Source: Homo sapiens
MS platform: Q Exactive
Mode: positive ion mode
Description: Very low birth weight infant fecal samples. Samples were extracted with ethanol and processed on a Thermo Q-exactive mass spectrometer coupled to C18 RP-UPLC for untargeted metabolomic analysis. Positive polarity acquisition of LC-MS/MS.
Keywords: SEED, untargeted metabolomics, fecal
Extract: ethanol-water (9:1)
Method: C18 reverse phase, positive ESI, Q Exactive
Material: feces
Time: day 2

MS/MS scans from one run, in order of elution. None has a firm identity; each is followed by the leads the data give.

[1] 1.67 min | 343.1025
181.0496 100 C9H9O4+
89.0598 13 C4H9O2+
182.0530 11
85.0286 8 C4H5O2+
133.0859 8 C6H13O3+
87.0442 8 C4H7O2+
140.0469 7
163.0753 6 C10H11O2+
155.0702 6 C8H11O3+
81.0338 5 C5H5O+
-> Tentatively COc1cc(C(=O)OCC2OC(O)C(O)C(O)C2O)cc(OC)c1O or a related isomer (C15H20O10, [M+H-H2O]+). Estimated probability 0.51.
Structure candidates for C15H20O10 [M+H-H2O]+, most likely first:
  COc1cc(C(=O)OCC2OC(O)C(O)C(O)C2O)cc(OC)c1O 0.38
  Benzoic acid + 1O, 2MeO, O-Hex, COc1cc(C(=O)OC2OC(CO)C(O)C(O)C2O)cc(OC)c1O 0.09
  none of these 0.53

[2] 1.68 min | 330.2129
87.0442 100 C4H7O2+
175.0967 28 C8H15O4+
168.1021 14 C9H14NO2+
131.0704 7 C6H11O3+
263.1488 7 C12H23O6+ (CH9NO2 lost)
89.0598 5 C4H9O2+
88.0475 4
203.0592 4
86.0965 3
157.0862 3
-> Best ion formula, uncertain: C13H32NO8+. Another ion of the same compound would help confirm this. Estimated probability 0.83.

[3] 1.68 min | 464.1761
127.0391 100 C6H7O3+
103.0391 84 C4H7O3+
145.0497 67 C6H9O4+
85.0286 60 C4H5O2+
163.0605 26 C6H11O5+
249.0761 21 C13H13O5+
97.0286 20 C5H5O2+
207.0654 19 C11H11O4+
109.0285 18 C6H5O2+
231.0652 14 C13H11O4+
-> Tentatively COc1cc(OC2OC(COC(=O)CC(C)(O)CC(=O)O)C(O)C(O)C2O)ccc1O or a related isomer (C19H26O12, [M+NH4]+). Estimated probability 0.51.
Structure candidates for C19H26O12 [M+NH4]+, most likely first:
  COc1cc(OC2OC(COC(=O)CC(C)(O)CC(=O)O)C(O)C(O)C2O)ccc1O 0.28
  none of these 0.72

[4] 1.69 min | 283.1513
283.1502 100 C13H24NaO5+ precursor
89.0598 26 C4H9O2+
133.0859 16 C6H13O3+
239.1491 16
73.0287 13 C3H5O2+
114.0662 5
265.1501 3
267.1430 2
219.0320 2
177.1121 2 C8H17O4+
-> C13H24NaO5+; most likely C13H24O5 as [M+Na]+. No structure assigned. A better scan would help confirm this. Estimated probability 0.82.

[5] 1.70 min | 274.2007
153.0912 100
95.0492 76 C6H7O+
211.1331 61 C12H19O3+ (C2H9NO lost)
99.0442 50 C5H7O2+
274.2011 40 C14H28NO4+ precursor
140.1069 36
109.0650 30 C7H9O+
111.0804 25 C7H11O+
102.0549 24
123.0804 22 C8H11O+
-> Composition C14H28NO4+; not identified further. A better scan would help confirm this. Estimated probability 0.90.

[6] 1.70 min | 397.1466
167.0704 100 C9H11O3+
397.1459 77 C17H26NaO9+ precursor
235.0939 12 C11H16NaO4+
234.0861 11 C11H15NaO4+•
345.1340 7
313.1061 4
185.0427 4
140.0683 3
191.0700 3
333.1322 3
-> Tentatively Dihydrosyringin, COc1cc(CCCO)cc(OC)c1OC1OC(CO)C(O)C(O)C1O or a related isomer (C17H26O9, [M+Na]+). Estimated probability 0.51.
Structure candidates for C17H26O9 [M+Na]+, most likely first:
  Dihydrosyringin, COc1cc(CCCO)cc(OC)c1OC1OC(CO)C(O)C(O)C1O 0.41
  none of these 0.59

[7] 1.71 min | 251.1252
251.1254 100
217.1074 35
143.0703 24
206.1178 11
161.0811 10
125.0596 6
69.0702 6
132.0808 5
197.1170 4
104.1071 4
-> Best ion formula, uncertain: C12H20NaO4+.

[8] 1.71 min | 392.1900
213.1123 100 C11H17O4+
149.0235 92 C8H5O3+
167.0704 62 C9H11O3+
163.0755 41 C10H11O2+
195.1016 35 C11H15O3+
71.0859 14 C5H11+
214.1160 11
107.0492 11 C7H7O+
57.0704 10 C4H9+
150.0270 9
-> Tentatively Dihydrosyringin, COc1cc(CCCO)cc(OC)c1OC1OC(CO)C(O)C(O)C1O or a related isomer (C17H26O9, [M+NH4]+). Class: Organooxygen compounds. Estimated probability 0.62.
Structure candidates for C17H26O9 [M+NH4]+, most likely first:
  Dihydrosyringin, COc1cc(CCCO)cc(OC)c1OC1OC(CO)C(O)C(O)C1O 0.62
  none of these 0.38

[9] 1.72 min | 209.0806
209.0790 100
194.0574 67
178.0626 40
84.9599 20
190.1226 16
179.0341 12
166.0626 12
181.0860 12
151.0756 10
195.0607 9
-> Mass differences fit CO to 181.0860. Tentative formulas, best first: C11H13O4+ 0.82. Under C11H13O4+: main product ions: 181.0860 C10H13O3+, 179.0341 C9H7O4+, 151.0756 C9H11O2+. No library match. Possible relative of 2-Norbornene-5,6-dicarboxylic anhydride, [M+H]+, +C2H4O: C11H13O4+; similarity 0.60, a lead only.

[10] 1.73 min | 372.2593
89.0598 100 C4H9O2+
133.0860 92 C6H13O3+
327.2012 75 C14H31O8+ (C2H7N lost)
177.1122 25 C8H17O4+
328.2050 11
372.2595 8 C16H38NO8+ precursor
134.0894 5
239.1488 5 C10H23O6+
221.1384 5
283.1744 4 C12H27O7+ (C4H11NO lost)
-> C16H38NO8+; most likely C16H34O8 as [M+NH4]+. No structure assigned. Class: Organooxygen compounds. Estimated probability 0.87.
Structure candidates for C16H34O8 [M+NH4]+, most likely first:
  CCOCCOCCOCCOCCOCCOCCOCCO 0.30
  CCC(O)COCCOCCOCCOCCOCCOCCO 0.05
  none of these 0.65

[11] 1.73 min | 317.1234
85.0286 100 C4H5O2+
175.0966 95 C8H15O4+
157.0861 67 C8H13O3+
60.0813 38
259.1175 36 C12H19O6+ (C2H2O2 lost)
194.0574 32 C10H10O4+•
83.0857 30 C6H11+
111.0805 28 C7H11O+
209.0810 26 C11H13O4+
139.0754 23 C8H11O2+
-> C14H21O8+; most likely C14H20O8 as [M+H]+. No structure assigned. Estimated probability 0.88.

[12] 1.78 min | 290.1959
139.0390 100 C7H7O3+
123.0441 56 C7H7O2+
237.1124 41
151.0758 38 C9H11O2+
255.1229 34
230.1387 32 C11H20NO4+ (C3H8O lost)
227.1273 26 C12H19O4+ (C2H9NO lost)
125.0602 25 C7H9O2+
209.1180 23 C12H17O3+ (C2H11NO2 lost)
290.1963 23 C14H28NO5+ precursor
-> Best ion formula, uncertain: C14H28NO5+. Estimated probability 0.56.

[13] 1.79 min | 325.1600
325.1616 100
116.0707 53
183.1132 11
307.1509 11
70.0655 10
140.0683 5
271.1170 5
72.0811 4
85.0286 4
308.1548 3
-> Mass differences fit H2O to 307.1509. Tentative formulas, best first: C12H25N2O8+ 0.75. Top candidate: [M+H]+ of C12H24N2O8. Under C12H25N2O8+: peaks explained: 307.1509 C12H23N2O7+, 183.1132 C9H15N2O2+, 116.0707 C5H10NO2+, 85.0286 C4H5O2+, 72.0811 C4H10N+, 70.0655 C4H8N+. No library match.

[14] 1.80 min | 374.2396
87.0442 100 C4H7O2+
131.0703 26 C6H11O3+
89.0598 21 C4H9O2+
222.1124 12
219.1229 12
113.0597 9 C6H9O2+
307.1734 8 C14H27O7+ (CH9NO2 lost)
133.0860 8 C6H13O3+
73.0289 5 C3H5O2+
175.0970 5 C8H15O4+
-> Best ion formula, uncertain: C15H36NO9+. A better scan would help confirm this. Estimated probability 0.55.

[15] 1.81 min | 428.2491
89.0599 100 C4H9O2+
411.2233 76 C18H35O10+ (NH3 lost)
133.0860 57 C6H13O3+
87.0442 55 C4H7O2+
161.0600 53 C10H9O2+
150.0776 52
99.0443 46 C5H7O2+
111.0441 45 C6H7O2+
178.0627 43 C10H10O3+•
193.0858 43 C11H13O3+
-> C18H38NO10+; most likely C18H34O10 as [M+NH4]+. No structure assigned. Estimated probability 0.83.
Structure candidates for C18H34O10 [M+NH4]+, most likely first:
  OCCOCCOCCOC1COC2C(OCCOCCOCCO)COC12 (in silico) 0.15
  none of these 0.85

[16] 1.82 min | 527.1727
527.1736 100 C22H32NaO13+ precursor
140.0682 72
329.0845 18
220.0711 17 C10H13NaO4+•
465.1712 11 C21H30NaO10+ (CH2O3 lost)
221.0783 10 C10H14NaO4+
283.1502 9
267.1214 7
185.0415 7 C6H10NaO5+
126.0221 7
-> Best ion formula, uncertain: C22H32NaO13+. Estimated probability 0.67.

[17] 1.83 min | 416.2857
89.0598 100 C4H9O2+
133.0860 79 C6H13O3+
371.2281 40 C16H35O9+ (C2H7N lost)
177.1122 25 C8H17O4+
372.2315 9
416.2859 8 C18H42NO9+ precursor
103.0390 7 C4H7O3+
134.0896 5
87.0443 5 C4H7O2+
90.0632 4
-> C18H42NO9+; most likely C18H38O9 as [M+NH4]+. No structure assigned. Estimated probability 0.84.
Structure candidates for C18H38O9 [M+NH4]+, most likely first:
  3,6,9,12,15,18,21,24-octaoxahexacosan-1-ol, CCOCCOCCOCCOCCOCCOCCOCCOCCO 0.41
  none of these 0.59

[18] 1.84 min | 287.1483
167.0704 100 C9H11O3+
163.0755 53
195.1016 39 C11H15O3+ (C3H8O3 lost)
213.1123 38 C11H17O4+ (C3H6O2 lost)
107.0492 31 C7H7O+
135.0804 16 C9H11O+
168.0737 10
211.0965 7 C11H15O4+ (C3H8O2 lost)
193.0860 6 C11H13O3+ (C3H10O3 lost)
164.0790 6
-> C14H23O6+; most likely C14H22O6 as [M+H]+. No structure assigned. Estimated probability 0.87.
Structure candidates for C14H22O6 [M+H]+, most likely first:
  COc1cc(CCCO)cc(OC)c1OC(CO)CO 0.14
  none of these 0.86

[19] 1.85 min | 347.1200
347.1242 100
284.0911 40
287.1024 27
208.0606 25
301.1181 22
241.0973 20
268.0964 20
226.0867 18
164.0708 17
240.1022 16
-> No formula scored well. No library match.

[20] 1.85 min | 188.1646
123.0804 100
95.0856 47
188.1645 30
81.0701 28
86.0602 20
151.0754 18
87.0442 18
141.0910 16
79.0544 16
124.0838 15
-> Composition C10H22NO2+; not identified further. Some main peaks are unassigned, so the spectrum may be mixed.

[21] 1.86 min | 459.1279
175.1190 100 C6H15N4O2+
208.0288 25
182.0495 14
327.0869 14 C11H15N6O4S+
60.0561 10
116.0707 9 C5H10NO2+
70.0655 7 C4H8N+
158.0925 7 C6H12N3O2+
176.1230 5
441.2503 5
-> C16H23N6O8S+; most likely C16H22N6O8S as [M+H]+. No structure assigned. Class: Purine nucleosides. Estimated probability 0.88.
Structure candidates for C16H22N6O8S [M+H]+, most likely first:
  CSc1nc(NC(=O)NC(C(=O)O)C(C)O)c2ncn(C3OC(CO)C(O)C3O)c2n1 0.47
  CSc1nc(N(C(N)=O)C(C(=O)O)C(C)O)c2ncn(C3OC(CO)C(O)C3O)c2n1 0.04
  none of these 0.49

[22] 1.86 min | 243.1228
123.0805 100 C8H11O+
95.0492 35 C6H7O+
151.0755 30 C9H11O2+ (C3H8O3 lost)
95.0856 27 C7H11+
207.1381 25
149.0962 21 C10H13O+ (C2H6O4 lost)
153.0911 21 C9H13O2+ (C3H6O3 lost)
81.0701 20 C6H9+
243.1228 20 C12H19O5+ precursor
141.0910 18 C8H13O2+
-> C12H19O5+; most likely C12H18O5 as [M+H]+. No structure assigned. Estimated probability 0.86.

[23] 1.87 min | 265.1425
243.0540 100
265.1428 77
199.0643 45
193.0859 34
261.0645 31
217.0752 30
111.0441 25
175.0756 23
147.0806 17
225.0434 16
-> Composition C15H21O4+; not identified further. A better scan would help confirm this.

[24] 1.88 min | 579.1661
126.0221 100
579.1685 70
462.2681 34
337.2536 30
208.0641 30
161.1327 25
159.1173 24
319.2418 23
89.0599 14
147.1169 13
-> Composition C25H32NaO14+; not identified further. A better scan would help confirm this. Some main peaks are unassigned, so the spectrum may be mixed.

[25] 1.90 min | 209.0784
209.0787 100 C9H14NaO4+ precursor
84.9599 12
123.0806 9 C8H11O+ (CH3NaO3 lost)
71.0495 7 C4H7O+
105.0700 6 C8H9+
151.1120 6
143.9970 5
149.0963 5
133.1012 4
151.0757 4 C9H11O2+ (H3NaO2 lost)
-> Best ion formula, uncertain: C9H14NaO4+. Estimated probability 0.56.

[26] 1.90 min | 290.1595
88.0394 100 C3H6NO2+
244.1543 91 C12H22NO4+ (CH2O2 lost)
154.1227 53 C9H16NO+
144.1020 41 C7H14NO2+
98.0965 26 C6H12N+
246.1701 19 C12H24NO4+ (CO2 lost)
245.1576 15
290.1592 13 C13H24NO6+ precursor
109.1012 12 C8H13+
209.1535 10
-> C13H24NO6+; most likely C13H23NO6 as [M+H]+. No structure assigned. Estimated probability 0.77.

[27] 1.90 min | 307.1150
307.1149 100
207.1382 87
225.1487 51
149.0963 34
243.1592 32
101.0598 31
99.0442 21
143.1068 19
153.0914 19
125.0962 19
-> No formula scored well. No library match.

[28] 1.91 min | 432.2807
89.0598 100 C4H9O2+
133.0860 61 C6H13O3+
177.1122 15 C8H17O4+
415.2539 12 C18H39O10+ (NH3 lost)
87.0442 5 C4H7O2+
90.0631 4
134.0894 4
416.2576 3
221.1388 3
131.0704 2
-> Likely Nonaethylene glycol, OCCOCCOCCOCCOCCOCCOCCOCCOCCO (C18H38O10, [M+NH4]+). Class: Organooxygen compounds. Estimated probability 0.88.
Structure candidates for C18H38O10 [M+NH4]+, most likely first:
  Nonaethylene glycol, OCCOCCOCCOCCOCCOCCOCCOCCOCCO 0.88
  none of these 0.12

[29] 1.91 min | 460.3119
89.0598 100 C4H9O2+
133.0860 78 C6H13O3+
415.2541 26 C18H39O10+ (C2H7N lost)
177.1123 26 C8H17O4+
460.3128 9 C20H46NO10+ precursor
87.0443 7 C4H7O2+
175.1190 6
416.2579 5
134.0894 5
221.1386 5 C10H21O5+
-> [M+NH4]+ of C20H42O10; best candidate, uncertain: PEG-10EO, CCOCCOCCOCCOCCOCCOCCOCCOCCOCCO. Estimated probability 0.55.
Structure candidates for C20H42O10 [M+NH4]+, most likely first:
  PEG-10EO, CCOCCOCCOCCOCCOCCOCCOCCOCCOCCO 0.55
  none of these 0.45

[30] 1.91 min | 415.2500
89.0598 100 C4H9O2+
133.0860 53 C6H13O3+
216.1233 15
177.1123 11 C8H17O4+
99.0442 10 C5H7O2+
87.0442 5 C4H7O2+
123.1169 5 C9H15+
90.0631 4
159.0655 3
134.0893 3
-> Likely Nonaethylene glycol, OCCOCCOCCOCCOCCOCCOCCOCCOCCO (C18H38O10, [M+H]+). Class: Organooxygen compounds. Estimated probability 0.85.
Structure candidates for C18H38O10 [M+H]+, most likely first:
  Nonaethylene glycol, OCCOCCOCCOCCOCCOCCOCCOCCOCCO 0.85
  none of these 0.15
